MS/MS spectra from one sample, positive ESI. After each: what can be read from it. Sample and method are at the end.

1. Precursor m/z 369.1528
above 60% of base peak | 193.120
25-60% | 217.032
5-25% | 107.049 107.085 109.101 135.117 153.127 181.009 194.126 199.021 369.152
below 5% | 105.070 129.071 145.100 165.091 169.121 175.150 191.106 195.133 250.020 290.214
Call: Mass differences fit C6H8O6 to 193.120. Assigned ions: 217.032 C6H10NaO7+, 193.120 C10H18NaO2+. Likely formula C16H26O8 ([M+Na]+, ion C16H26NaO8+). Eluted at 3.5 min.

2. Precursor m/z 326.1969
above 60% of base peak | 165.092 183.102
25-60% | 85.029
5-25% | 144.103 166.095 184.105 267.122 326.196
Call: Mass differences fit C3H9N to 267.122. Fragment formulas: 183.102 C10H15O3+, 165.092 C10H13O2+, 85.029 C4H5O2+. Best ion formula, uncertain: C17H28NO5+. Eluted at 4.2 min.

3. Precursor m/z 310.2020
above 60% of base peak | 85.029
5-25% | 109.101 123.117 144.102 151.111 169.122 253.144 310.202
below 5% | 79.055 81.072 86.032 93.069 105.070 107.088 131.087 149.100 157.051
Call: Ion formula C17H28NO4+; adduct and structure open. Class: Fatty Acyls. Eluted at 4.2 min.

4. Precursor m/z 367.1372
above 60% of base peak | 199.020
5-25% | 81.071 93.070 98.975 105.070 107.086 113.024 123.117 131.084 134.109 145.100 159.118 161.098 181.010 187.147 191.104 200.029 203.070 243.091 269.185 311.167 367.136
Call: Mass differences fit C6H8O6 to 191.104. Likely formula C16H24O8 ([M+Na]+, ion C16H24NaO8+). Eluted at 4.2 min.

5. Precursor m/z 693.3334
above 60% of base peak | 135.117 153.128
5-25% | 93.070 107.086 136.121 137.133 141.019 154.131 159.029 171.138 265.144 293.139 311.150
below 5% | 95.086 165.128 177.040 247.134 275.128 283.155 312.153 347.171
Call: Best ion formula, uncertain: C32H53O16+. Eluted at 3.6 min.

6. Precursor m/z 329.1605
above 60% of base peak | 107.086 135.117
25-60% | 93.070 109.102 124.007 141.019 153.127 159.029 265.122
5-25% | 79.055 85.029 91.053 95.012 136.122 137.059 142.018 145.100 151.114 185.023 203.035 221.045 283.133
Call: Mass differences fit C6H8O6 to 153.127. Assigned ions: 159.029 C6H7O5+, 135.117 C10H15+, 107.086 C8H11+. Best ion formula, uncertain: C16H25O7+. Eluted at 3.6 min.

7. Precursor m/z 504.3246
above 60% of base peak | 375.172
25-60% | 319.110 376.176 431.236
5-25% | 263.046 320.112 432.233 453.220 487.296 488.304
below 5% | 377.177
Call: Tentatively CC(C)(C)c1cc2c(c(C(C)(C)C)c1)OP(=O)(O)Oc1c(cc(C(C)(C)C)cc1C(C)(C)C)C2 (C29H43O4P, [M+NH4]+). Eluted at 7.7 min.
Possible structures for C29H43O4P [M+NH4]+ (probability): 0.61 CC(C)(C)c1cc2c(c(C(C)(C)C)c1)OP(=O)(O)Oc1c(cc(C(C)(C)C)cc1C(C)(C)C)C2; 0.39 not listed

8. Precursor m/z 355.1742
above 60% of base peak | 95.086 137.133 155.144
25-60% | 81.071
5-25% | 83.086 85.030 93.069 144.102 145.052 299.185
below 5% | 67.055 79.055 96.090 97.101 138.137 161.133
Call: Likely formula C16H28O7 ([M+Na]+, ion C16H28NaO7+). This scan alone may not settle the call. Eluted at 4.7 min.
Possible structures for C16H28O7 [M+Na]+ (probability): 0.39 CC1CCC(C(C)C)C(OC2OC(C(=O)O)C(O)C(O)C2O)C1; 0.61 not listed

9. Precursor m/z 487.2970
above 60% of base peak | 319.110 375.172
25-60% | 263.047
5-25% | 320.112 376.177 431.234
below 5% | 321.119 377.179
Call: Mass differences fit C4H8 to 431.234. Tentatively CC(C)(C)c1cc2c(c(C(C)(C)C)c1)OP(=O)(O)Oc1c(cc(C(C)(C)C)cc1C(C)(C)C)C2 (C29H43O4P, [M+H]+). Class: Organic phosphoric acids and derivatives. Eluted at 7.7 min.
Possible structures for C29H43O4P [M+H]+ (probability): 0.53 CC(C)(C)c1cc2c(c(C(C)(C)C)c1)OP(=O)(O)Oc1c(cc(C(C)(C)C)cc1C(C)(C)C)C2; 0.04 CC(C)(C)c1ccc2c(C(C)(C)C)c1Cc1c(C(C)(C)C)ccc(c1C(C)(C)C)OP(=O)(O)O2; 0.04 COP1(=O)Oc2c(cc(C(C)(C)C)cc2C(C)(C)C)-c2cc(C(C)(C)C)cc(C(C)(C)C)c2O1; 0.04 CC(C)(C)c1cc2c(c(C(C)(C)C)c1)Cc1c(cc(C(C)(C)C)cc1C(C)(C)C)OP(=O)(O)O2; 0.35 not listed

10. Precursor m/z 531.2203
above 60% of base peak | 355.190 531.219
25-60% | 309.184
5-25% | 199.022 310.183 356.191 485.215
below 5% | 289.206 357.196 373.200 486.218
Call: Mass differences fit CH2O2 to 485.215, C6H8O6 to 355.190. Likely formula C26H36O10 ([M+Na]+, ion C26H36NaO10+). Eluted at 5.4 min.

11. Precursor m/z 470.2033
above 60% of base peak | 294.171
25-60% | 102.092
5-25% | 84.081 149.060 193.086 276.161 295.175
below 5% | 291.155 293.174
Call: Mass differences fit C6H8O6 to 294.171. Best ion formula, uncertain: C22H32NO10+. Eluted at 3.2 min.

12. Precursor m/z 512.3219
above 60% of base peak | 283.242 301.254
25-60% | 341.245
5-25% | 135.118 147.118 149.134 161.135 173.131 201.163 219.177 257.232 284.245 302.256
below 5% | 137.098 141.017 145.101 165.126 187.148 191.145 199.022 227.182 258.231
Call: Likely formula C27H42O8 ([M+NH4]+, ion C27H46NO8+). This scan alone may not settle the call. Eluted at 5.5 min.
Possible structures for C27H42O8 [M+NH4]+ (probability): 0.13 CC(=O)C1CCC2C3CCC4CC(OC5OC(C(=O)O)C(O)C(O)C5O)CCC4(C)C3CCC12C (in silico); 0.87 not listed

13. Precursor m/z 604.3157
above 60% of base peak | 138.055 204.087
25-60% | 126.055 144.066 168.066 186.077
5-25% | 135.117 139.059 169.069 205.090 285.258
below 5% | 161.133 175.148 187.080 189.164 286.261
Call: Small ions: 144.066 C6H10NO3+, 135.117 C10H15+, 126.055 C6H8NO2+. Tentative formulas, best first: C29H50NO10S+, score 0.61. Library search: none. Eluted at 3.8 min.

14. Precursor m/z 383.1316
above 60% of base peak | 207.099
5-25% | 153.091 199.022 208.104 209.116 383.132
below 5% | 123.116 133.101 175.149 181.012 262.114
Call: Mass differences fit C6H8O6 to 207.099. Fragment formulas: 209.116 C10H18NaO3+, 207.099 C10H16NaO3+, 199.022 C6H8NaO6+. Likely formula C16H24O9 ([M+Na]+, ion C16H24NaO9+). Eluted at 3.4 min.

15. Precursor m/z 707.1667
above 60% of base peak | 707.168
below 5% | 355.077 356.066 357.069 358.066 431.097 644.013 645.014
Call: Reads as siloxane background ion. This scan alone may not settle the call. Eluted at 9.6 min.

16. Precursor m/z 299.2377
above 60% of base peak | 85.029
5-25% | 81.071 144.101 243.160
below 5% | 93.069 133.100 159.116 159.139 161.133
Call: Ion formula C21H31O+; adduct and structure open. This scan alone may not settle the call. Some main peaks are unassigned, so the spectrum may be mixed. Eluted at 4.3 min.

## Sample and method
Sample origin: Homo sapiens
Mass spectrometer: maXis
Preparation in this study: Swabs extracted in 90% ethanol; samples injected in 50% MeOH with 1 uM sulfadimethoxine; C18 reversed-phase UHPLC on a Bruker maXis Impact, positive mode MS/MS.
Sample metadata: clinical group: pregnant; treatment: after probiotic supplement; method: C18 RP-UHPLC, positive, Bruker maXis Impact; material: urine
Title: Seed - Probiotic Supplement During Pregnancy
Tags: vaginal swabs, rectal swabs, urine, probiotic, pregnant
